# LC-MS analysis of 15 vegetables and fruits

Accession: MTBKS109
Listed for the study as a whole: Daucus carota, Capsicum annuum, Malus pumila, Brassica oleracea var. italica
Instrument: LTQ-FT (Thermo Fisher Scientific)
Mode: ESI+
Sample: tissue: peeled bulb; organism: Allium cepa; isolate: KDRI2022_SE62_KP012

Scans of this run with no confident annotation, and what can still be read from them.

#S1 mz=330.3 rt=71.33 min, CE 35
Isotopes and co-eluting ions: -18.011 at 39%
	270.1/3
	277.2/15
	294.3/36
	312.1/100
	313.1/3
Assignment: Ion formula probably C19H40NO3+. The call may need more than this one scan.

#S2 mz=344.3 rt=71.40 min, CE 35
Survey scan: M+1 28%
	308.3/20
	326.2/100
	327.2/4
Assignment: Ion formula probably C20H42NO3+. The call may need more than this one scan.

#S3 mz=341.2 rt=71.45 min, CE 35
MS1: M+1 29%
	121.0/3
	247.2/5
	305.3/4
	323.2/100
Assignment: Ion formula probably C23H33O2+. The call may need more than this one scan.

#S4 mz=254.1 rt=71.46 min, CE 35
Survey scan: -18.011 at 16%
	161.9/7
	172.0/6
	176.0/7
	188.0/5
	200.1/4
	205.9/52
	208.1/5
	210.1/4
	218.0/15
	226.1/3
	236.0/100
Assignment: Ion formula probably C12H16NO5+. The call may need more than this one scan.

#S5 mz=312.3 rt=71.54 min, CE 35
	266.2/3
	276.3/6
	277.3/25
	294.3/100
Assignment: Ion formula probably C19H38NO2+. The call may need more than this one scan.

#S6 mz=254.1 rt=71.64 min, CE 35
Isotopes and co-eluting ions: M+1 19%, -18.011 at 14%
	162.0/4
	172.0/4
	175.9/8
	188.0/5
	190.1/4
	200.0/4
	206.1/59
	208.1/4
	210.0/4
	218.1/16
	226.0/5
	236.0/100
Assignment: Ion formula probably C12H16NO5+. The call may need more than this one scan.

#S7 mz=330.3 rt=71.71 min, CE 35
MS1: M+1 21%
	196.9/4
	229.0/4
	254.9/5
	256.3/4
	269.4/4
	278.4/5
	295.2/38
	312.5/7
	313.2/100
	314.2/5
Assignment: Ion formula probably C19H40NO3+. The call may need more than this one scan.

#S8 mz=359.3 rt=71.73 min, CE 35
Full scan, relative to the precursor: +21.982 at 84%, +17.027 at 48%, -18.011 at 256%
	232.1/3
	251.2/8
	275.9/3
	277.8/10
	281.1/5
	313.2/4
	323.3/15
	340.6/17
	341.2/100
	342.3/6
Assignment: Ion formula probably C23H35O3+. The call may need more than this one scan.
